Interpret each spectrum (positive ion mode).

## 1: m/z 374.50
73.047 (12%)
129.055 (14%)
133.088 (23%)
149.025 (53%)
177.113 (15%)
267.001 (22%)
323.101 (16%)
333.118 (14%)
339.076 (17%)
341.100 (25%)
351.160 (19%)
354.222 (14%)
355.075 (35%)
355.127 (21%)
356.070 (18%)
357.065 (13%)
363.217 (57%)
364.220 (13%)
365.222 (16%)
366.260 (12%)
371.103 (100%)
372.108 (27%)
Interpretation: Reads as siloxane background ion. A better scan would help confirm this. Confidence 0.93. tR 609 s.

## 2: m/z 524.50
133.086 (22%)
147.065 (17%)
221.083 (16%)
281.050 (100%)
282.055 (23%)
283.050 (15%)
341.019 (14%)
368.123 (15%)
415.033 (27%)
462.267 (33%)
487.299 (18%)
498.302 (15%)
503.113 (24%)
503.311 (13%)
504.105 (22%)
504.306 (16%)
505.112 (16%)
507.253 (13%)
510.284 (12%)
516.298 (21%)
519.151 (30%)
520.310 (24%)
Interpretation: Reads as siloxane background ion. A better scan would help confirm this. Confidence 0.93. tR 609 s.

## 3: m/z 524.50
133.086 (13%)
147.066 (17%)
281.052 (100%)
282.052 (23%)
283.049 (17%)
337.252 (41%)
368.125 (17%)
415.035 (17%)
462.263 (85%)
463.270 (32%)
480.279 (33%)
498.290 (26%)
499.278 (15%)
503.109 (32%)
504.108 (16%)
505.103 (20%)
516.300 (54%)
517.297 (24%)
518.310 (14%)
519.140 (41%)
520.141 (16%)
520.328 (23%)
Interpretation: Reads as siloxane background ion. A better scan would help confirm this. Confidence 0.93. tR 610 s.

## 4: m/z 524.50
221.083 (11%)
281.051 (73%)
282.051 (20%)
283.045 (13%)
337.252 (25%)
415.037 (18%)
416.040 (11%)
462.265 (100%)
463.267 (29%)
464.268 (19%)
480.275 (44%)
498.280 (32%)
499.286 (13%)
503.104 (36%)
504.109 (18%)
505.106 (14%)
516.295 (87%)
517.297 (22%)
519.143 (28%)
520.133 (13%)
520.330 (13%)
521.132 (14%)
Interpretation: Reads as siloxane background ion. A better scan would help confirm this. Confidence 0.93. tR 612 s.

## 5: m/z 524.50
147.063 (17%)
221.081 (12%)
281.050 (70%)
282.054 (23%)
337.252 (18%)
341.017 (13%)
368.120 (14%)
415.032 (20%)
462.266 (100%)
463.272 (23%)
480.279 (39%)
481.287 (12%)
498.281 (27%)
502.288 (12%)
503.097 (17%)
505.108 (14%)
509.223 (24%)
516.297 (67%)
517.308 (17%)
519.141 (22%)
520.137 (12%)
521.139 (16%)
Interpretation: Reads as siloxane background ion. A better scan would help confirm this. Confidence 0.93. tR 611 s.

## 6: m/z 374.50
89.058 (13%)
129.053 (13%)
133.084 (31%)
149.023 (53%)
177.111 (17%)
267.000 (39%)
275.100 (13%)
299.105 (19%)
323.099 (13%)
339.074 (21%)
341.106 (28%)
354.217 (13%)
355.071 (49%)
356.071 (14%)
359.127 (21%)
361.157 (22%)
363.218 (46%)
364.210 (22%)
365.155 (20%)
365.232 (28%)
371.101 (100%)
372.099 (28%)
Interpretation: Reads as siloxane background ion. A better scan would help confirm this. Confidence 0.93. tR 615 s.

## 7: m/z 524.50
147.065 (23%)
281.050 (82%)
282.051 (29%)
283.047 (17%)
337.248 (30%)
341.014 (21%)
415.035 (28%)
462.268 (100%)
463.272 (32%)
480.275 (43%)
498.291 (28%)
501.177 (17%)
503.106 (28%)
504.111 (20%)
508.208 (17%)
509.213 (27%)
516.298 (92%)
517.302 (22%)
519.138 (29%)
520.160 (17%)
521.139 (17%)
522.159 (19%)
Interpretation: Reads as siloxane background ion. A better scan would help confirm this. Confidence 0.93. tR 613 s.

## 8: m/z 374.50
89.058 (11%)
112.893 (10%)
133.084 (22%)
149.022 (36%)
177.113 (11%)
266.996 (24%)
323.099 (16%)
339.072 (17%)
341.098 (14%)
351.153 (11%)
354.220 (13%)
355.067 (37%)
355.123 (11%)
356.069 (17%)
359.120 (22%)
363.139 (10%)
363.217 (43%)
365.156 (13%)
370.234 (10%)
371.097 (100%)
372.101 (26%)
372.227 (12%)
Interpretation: Reads as siloxane background ion. A better scan would help confirm this. Confidence 0.93. tR 612 s.

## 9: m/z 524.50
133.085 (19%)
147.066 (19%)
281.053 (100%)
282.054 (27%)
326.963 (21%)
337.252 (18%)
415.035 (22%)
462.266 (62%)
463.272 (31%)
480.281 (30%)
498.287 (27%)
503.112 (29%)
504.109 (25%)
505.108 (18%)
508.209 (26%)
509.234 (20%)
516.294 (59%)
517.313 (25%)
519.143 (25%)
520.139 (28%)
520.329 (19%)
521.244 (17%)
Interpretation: Reads as siloxane background ion. A better scan would help confirm this. Confidence 0.93. tR 614 s.

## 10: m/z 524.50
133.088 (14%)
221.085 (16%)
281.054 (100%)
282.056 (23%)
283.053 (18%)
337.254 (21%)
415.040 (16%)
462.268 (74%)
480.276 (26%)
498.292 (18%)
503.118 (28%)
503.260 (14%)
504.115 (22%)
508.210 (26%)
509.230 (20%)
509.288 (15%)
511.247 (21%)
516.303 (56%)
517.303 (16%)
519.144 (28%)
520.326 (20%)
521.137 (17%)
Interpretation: Reads as siloxane background ion. A better scan would help confirm this. Confidence 0.93. tR 617 s.

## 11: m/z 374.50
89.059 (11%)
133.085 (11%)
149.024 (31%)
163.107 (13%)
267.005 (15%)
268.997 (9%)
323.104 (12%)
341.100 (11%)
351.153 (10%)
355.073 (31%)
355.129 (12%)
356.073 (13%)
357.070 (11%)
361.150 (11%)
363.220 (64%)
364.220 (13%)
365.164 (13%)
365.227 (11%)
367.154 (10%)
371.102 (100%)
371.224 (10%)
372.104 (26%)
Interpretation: Reads as siloxane background ion. A better scan would help confirm this. Confidence 0.93. tR 611 s.

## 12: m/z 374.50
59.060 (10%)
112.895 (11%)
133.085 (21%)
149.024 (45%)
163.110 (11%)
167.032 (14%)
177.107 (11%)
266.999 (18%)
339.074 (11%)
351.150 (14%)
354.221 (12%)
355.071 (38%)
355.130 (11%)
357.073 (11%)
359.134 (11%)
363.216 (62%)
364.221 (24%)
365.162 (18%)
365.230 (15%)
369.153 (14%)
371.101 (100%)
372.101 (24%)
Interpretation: Reads as siloxane background ion. A better scan would help confirm this. Confidence 0.93. tR 612 s.

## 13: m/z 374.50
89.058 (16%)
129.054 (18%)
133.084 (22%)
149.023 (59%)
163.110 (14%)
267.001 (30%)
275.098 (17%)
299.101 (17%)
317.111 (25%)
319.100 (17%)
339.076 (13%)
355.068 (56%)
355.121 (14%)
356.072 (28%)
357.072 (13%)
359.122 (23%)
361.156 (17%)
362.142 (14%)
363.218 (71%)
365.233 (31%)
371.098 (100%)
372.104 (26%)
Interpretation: Reads as siloxane background ion. A better scan would help confirm this. Confidence 0.93. tR 614 s.

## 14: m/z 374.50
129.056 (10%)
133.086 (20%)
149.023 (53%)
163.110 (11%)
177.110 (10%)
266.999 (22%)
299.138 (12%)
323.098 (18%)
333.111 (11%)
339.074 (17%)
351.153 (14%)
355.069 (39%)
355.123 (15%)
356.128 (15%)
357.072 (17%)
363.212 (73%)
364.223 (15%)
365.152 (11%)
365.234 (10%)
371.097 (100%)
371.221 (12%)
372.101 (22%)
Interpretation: Reads as siloxane background ion. A better scan would help confirm this. Confidence 0.93. tR 610 s.

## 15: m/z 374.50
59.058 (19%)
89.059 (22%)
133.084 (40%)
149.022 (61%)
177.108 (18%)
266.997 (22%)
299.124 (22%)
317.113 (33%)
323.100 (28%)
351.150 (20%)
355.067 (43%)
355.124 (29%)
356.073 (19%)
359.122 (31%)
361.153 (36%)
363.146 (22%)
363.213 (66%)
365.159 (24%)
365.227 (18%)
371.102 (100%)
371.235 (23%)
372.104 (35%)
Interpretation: Reads as siloxane background ion. A better scan would help confirm this. Confidence 0.93. tR 614 s.

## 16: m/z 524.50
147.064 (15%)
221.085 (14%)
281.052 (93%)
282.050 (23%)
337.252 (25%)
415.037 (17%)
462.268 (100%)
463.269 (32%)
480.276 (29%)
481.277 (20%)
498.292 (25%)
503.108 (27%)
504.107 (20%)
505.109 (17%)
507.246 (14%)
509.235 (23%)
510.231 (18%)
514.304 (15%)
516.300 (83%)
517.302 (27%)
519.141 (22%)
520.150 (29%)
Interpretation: Reads as siloxane background ion. A better scan would help confirm this. Confidence 0.93. tR 612 s.

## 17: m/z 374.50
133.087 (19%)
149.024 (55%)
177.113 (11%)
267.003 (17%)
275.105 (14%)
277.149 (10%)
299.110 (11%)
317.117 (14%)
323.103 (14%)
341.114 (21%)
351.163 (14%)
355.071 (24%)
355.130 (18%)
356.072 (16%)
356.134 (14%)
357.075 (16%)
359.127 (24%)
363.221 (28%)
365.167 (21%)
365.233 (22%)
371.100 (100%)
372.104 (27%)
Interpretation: Reads as siloxane background ion. A better scan would help confirm this. Confidence 0.93. tR 616 s.

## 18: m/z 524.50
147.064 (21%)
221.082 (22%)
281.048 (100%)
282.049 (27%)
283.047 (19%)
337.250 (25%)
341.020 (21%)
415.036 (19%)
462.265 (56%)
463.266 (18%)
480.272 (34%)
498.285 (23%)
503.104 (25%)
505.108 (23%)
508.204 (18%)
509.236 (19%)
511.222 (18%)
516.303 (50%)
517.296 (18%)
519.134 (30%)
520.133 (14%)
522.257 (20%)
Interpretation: Reads as siloxane background ion. A better scan would help confirm this. Confidence 0.93. tR 616 s.

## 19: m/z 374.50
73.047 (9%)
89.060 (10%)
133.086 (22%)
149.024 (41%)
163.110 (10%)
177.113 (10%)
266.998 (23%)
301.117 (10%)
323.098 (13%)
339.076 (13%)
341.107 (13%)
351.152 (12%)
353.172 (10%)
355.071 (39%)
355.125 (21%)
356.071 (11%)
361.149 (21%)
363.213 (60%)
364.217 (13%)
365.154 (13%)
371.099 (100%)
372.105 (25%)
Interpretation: Reads as siloxane background ion. A better scan would help confirm this. Confidence 0.93. tR 610 s.

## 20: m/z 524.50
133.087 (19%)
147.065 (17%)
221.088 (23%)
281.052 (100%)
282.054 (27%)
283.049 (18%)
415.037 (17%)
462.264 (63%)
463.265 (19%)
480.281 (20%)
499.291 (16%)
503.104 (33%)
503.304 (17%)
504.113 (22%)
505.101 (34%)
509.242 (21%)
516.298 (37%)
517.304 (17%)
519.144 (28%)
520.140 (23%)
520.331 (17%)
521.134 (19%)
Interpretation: Reads as siloxane background ion. A better scan would help confirm this. Confidence 0.93. tR 610 s.

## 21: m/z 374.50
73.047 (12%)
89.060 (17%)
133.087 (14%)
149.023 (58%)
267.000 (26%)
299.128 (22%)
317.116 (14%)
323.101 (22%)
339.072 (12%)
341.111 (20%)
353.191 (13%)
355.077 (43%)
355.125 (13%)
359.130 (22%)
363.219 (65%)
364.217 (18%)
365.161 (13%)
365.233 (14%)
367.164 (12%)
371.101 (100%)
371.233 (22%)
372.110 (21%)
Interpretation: Reads as siloxane background ion. A better scan would help confirm this. Confidence 0.93. tR 613 s.

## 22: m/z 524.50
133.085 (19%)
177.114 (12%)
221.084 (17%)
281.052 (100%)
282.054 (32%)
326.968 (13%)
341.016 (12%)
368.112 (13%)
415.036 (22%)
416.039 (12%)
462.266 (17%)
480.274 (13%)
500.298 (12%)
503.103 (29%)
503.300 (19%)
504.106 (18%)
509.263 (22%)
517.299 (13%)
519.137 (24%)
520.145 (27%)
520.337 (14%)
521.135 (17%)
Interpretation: Reads as siloxane background ion. A better scan would help confirm this. Confidence 0.93. tR 608 s.

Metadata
Organism or sample type: Homo sapiens
Instrument: TripleTOF 5600+
Sample metadata: material: serum; clinical group: NASH with hepatocellular carcinoma; method: SWATH positive mode
Dataset: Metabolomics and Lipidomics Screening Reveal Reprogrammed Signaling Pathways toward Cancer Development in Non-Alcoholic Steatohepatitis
Tags: NASH, HCC, Cancer, Metabolomics
